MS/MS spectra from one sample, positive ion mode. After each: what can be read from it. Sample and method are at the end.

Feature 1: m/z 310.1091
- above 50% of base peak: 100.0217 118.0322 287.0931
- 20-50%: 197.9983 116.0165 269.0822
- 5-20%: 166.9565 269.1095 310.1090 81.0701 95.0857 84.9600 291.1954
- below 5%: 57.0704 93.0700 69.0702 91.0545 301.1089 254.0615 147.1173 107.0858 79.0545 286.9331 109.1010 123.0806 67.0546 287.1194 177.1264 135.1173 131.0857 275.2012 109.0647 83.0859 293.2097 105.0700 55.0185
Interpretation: Small ions: 95.0857 C7H11+, 81.0701 C6H9+. No confident formula. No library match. tR 4.7 min.

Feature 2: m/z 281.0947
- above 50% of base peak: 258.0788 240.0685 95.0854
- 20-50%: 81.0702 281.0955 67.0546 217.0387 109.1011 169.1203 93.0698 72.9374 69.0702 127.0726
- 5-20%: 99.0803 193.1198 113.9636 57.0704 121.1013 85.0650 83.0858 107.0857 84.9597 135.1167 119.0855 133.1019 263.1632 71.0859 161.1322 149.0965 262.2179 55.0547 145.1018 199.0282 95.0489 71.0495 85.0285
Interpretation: Small ions: 161.1322 C12H17+, 149.0965 C10H13O+, 145.1018 C11H13+, 135.1167 C10H15+, 133.1019 C10H13+, 121.1013 C9H13+, 119.0855 C9H11+, 109.1011 C8H13+, 107.0857 C8H11+, 99.0803 C6H11O+, 95.0854 C7H11+, 93.0698 C7H9+, 85.0650 C5H9O+, 85.0285 C4H5O2+, 83.0858 C6H11+, 81.0702 C6H9+, 71.0859 C5H11+, 71.0495 C4H7O+, 69.0702 C5H9+, 67.0546 C5H7+, 57.0704 C4H9+, 55.0547 C4H7+. No confident formula. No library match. tR 4.7 min.

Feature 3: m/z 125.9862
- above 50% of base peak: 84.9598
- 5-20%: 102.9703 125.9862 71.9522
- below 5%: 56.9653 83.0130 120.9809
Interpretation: Reads as calcium adduct ion (CaC3H4NO2+). Confidence 0.65. tR 4.7 min.

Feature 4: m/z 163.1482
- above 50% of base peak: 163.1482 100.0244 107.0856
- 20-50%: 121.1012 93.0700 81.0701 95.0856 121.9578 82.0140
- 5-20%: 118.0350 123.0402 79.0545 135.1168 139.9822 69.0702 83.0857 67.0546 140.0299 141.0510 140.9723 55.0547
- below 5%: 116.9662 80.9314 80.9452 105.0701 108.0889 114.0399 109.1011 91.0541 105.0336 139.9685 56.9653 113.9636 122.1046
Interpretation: The ion is C12H19+. Confidence 0.98. tR 4.6 min.
Assigned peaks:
  163.1482 C12H19+ precursor
  135.1168 C10H15+ loss of C2H4
  121.1012 C9H13+ loss of C3H6
  107.0856 C8H11+ loss of C4H8
  105.0701 C8H9+ loss of C4H10
  95.0856 C7H11+ loss of C5H8
  93.0700 C7H9+ loss of C5H10
  83.0857 C6H11+ loss of C6H8
  81.0701 C6H9+ loss of C6H10
  79.0545 C6H7+ loss of C6H12
  69.0702 C5H9+ loss of C7H10
  67.0546 C5H7+ loss of C7H12
  55.0547 C4H7+

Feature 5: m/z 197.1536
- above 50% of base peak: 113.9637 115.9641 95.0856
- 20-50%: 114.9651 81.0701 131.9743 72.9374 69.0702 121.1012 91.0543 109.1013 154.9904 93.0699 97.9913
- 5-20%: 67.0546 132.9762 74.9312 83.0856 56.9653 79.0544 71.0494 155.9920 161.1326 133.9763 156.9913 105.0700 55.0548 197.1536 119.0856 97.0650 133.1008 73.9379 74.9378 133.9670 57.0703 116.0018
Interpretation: Best ion formula, uncertain: C12H21O2+. Much of the strong signal is not assigned to this ion. tR 4.7 min.

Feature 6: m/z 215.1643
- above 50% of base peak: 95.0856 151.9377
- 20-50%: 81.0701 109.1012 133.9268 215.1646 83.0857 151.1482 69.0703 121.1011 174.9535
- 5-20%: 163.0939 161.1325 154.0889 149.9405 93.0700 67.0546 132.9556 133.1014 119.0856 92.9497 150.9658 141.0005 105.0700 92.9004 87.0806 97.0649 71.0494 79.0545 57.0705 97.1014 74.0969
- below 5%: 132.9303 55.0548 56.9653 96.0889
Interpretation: Likely formula C12H22O3 ([M+H]+, ion C12H23O3+). Confidence 0.73. tR 4.7 min.
Assigned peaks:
  215.1646 C12H23O3+ precursor
  161.1325 C12H17+ loss of 3 H2O
  151.1482 C11H19+ loss of CH2O2 + H2O
  133.1014 C10H13+ loss of C2H10O3
  121.1011 C9H13+ loss of C3H10O3
  119.0856 C9H11+ loss of C3H12O3
  109.1012 C8H13+
  105.0700 C8H9+
  97.1014 C7H13+
  97.0649 C6H9O+
  95.0856 C7H11+
  93.0700 C7H9+
  87.0806 C5H11O+
  83.0857 C6H11+
  81.0701 C6H9+
  79.0545 C6H7+
  71.0494 C4H7O+
  69.0703 C5H9+
  67.0546 C5H7+
  57.0705 C4H9+
  55.0548 C4H7+

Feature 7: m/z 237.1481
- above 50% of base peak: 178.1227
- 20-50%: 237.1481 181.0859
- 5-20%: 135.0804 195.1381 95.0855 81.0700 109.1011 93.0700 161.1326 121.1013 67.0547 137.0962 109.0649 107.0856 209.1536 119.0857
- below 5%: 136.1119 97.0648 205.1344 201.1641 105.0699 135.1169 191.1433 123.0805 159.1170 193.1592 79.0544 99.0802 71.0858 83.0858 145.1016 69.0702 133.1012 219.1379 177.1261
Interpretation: The ion is C14H21O3+. tR 4.7 min.

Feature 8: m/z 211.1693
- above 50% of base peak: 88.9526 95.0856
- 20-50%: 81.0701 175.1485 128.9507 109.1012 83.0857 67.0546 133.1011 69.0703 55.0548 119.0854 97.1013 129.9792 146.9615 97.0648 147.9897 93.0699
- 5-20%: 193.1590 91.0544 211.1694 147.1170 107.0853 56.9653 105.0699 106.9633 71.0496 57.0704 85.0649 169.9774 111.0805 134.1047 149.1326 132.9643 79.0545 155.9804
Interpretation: The ion is C13H23O2+. Confidence 1.00. tR 4.6 min.
Assigned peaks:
  211.1694 C13H23O2+ precursor
  193.1590 C13H21O+ loss of H2O
  175.1485 C13H19+ loss of 2 H2O
  149.1326 C11H17+ loss of C2H6O2
  147.1170 C11H15+ loss of C2H8O2
  133.1011 C10H13+ loss of C3H10O2
  111.0805 C7H11O+
  109.1012 C8H13+
  107.0853 C8H11+
  105.0699 C8H9+
  97.1013 C7H13+
  97.0648 C6H9O+
  95.0856 C7H11+
  93.0699 C7H9+
  91.0544 C7H7+
  85.0649 C5H9O+
  83.0857 C6H11+
  81.0701 C6H9+
  79.0545 C6H7+
  71.0496 C4H7O+
  69.0703 C5H9+
  67.0546 C5H7+
  57.0704 C4H9+
  55.0548 C4H7+

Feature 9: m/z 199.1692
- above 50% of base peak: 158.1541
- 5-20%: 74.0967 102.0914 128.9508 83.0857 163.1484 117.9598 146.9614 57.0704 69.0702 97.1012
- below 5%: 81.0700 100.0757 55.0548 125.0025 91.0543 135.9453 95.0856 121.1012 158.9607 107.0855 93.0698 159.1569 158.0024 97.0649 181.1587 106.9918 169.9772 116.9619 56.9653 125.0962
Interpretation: Likely formula C12H22O2 ([M+H]+, ion C12H23O2+). Much of the strong signal is not assigned to this ion. tR 4.6 min.

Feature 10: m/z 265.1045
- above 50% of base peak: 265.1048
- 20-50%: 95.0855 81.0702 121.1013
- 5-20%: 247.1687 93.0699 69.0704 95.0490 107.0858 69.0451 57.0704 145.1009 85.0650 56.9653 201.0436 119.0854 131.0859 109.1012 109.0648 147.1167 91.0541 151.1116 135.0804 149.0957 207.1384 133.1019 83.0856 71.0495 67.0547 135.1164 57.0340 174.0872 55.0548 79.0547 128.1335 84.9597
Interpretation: Likely formula C12H18O5 ([M+Na]+, ion C12H18NaO5+). Confidence 0.87. tR 4.7 min.
Assigned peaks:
  265.1048 C12H18NaO5+ precursor
  151.1116 C10H15O+
  149.0957 C10H13O+
  147.1167 C11H15+
  145.1009 C11H13+
  135.1164 C10H15+
  135.0804 C9H11O+
  133.1019 C10H13+
  131.0859 C10H11+
  121.1013 C9H13+
  119.0854 C9H11+
  109.1012 C8H13+
  109.0648 C7H9O+
  107.0858 C8H11+
  95.0855 C7H11+
  95.0490 C6H7O+
  93.0699 C7H9+
  91.0541 C7H7+
  85.0650 C5H9O+
  83.0856 C6H11+
  81.0702 C6H9+
  79.0547 C6H7+
  71.0495 C4H7O+
  69.0704 C5H9+
  67.0547 C5H7+
  57.0704 C4H9+
  57.0340 C3H5O+
  55.0548 C4H7+

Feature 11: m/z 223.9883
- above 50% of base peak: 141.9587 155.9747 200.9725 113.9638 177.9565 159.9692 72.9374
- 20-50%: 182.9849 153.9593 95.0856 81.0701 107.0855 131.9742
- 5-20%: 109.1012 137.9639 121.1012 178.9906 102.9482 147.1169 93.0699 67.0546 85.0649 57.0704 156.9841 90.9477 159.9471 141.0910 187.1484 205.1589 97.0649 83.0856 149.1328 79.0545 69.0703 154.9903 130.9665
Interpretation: Reads as inorganic or metal-containing ion. Confidence 0.80. tR 4.7 min.

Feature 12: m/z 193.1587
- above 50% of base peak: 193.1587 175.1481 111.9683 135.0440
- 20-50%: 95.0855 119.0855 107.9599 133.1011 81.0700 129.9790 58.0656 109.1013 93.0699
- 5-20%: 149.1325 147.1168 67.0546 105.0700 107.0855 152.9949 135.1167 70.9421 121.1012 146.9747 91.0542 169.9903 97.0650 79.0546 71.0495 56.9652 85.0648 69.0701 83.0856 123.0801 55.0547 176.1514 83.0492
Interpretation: Likely formula C13H20O ([M+H]+, ion C13H21O+). Confidence 0.77. tR 4.7 min.
Assigned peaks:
  193.1587 C13H21O+ precursor
  175.1481 C13H19+ loss of H2O
  149.1325 C11H17+ loss of C2H4O
  147.1168 C11H15+ loss of C2H6O
  135.1167 C10H15+ loss of C3H6O
  133.1011 C10H13+ loss of C3H8O
  123.0801 C8H11O+ loss of C5H10
  121.1012 C9H13+ loss of C4H8O
  119.0855 C9H11+ loss of C4H10O
  109.1013 C8H13+ loss of C5H8O
  107.0855 C8H11+ loss of C5H10O
  105.0700 C8H9+ loss of C5H12O
  97.0650 C6H9O+ loss of C7H12
  95.0855 C7H11+ loss of C6H10O
  93.0699 C7H9+
  91.0542 C7H7+
  85.0648 C5H9O+
  83.0856 C6H11+
  83.0492 C5H7O+
  81.0700 C6H9+
  79.0546 C6H7+
  71.0495 C4H7O+
  69.0701 C5H9+
  67.0546 C5H7+
  55.0547 C4H7+

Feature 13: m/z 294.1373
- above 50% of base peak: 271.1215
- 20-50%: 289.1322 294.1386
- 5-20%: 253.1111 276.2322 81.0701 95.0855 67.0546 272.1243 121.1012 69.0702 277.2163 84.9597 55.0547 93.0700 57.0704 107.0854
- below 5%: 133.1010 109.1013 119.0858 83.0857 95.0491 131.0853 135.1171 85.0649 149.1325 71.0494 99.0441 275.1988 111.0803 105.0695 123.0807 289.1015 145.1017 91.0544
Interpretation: Small ions: 121.1012 C9H13+, 107.0854 C8H11+, 95.0855 C7H11+, 93.0700 C7H9+, 81.0701 C6H9+, 69.0702 C5H9+, 67.0546 C5H7+, 57.0704 C4H9+, 55.0547 C4H7+. No confident formula. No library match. tR 4.7 min.

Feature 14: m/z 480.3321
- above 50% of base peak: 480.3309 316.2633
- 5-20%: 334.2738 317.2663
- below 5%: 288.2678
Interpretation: Best ion formula, uncertain: C27H46NO6+. This scan alone may not settle the call. Confidence 0.90. tR 4.7 min.
Assigned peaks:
  480.3309 C27H46NO6+ precursor
  334.2738 C21H36NO2+
  316.2633 C21H34NO+
  288.2678 C20H34N+

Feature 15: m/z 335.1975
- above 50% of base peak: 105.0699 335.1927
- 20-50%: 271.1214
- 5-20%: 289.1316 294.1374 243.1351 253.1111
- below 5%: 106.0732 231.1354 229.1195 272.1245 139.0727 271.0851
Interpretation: Small ions: 105.0699 C8H9+. Ranked ion formulas (unconfirmed): C18H27N2O4+, score 0.09. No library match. tR 4.7 min.

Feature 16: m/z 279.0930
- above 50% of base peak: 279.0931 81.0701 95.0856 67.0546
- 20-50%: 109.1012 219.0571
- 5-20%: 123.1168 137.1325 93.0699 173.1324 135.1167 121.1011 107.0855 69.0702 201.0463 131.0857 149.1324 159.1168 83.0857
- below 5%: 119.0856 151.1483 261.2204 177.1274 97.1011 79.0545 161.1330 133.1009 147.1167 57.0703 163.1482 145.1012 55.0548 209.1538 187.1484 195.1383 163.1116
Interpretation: The ion is C18H16OP+. tR 4.8 min.

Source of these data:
Sample origin: Mus musculus
MS platform: Q Exactive
Extract: methanol-water (4:1)
Method: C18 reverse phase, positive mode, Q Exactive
Strain: C57BL/6N
Material: serum
Health: healthy
Treatment: control (no sleep deprivation)
Study: ONR Primary - plasma
Keywords: sleep, GNPS, plasma, metabolomics
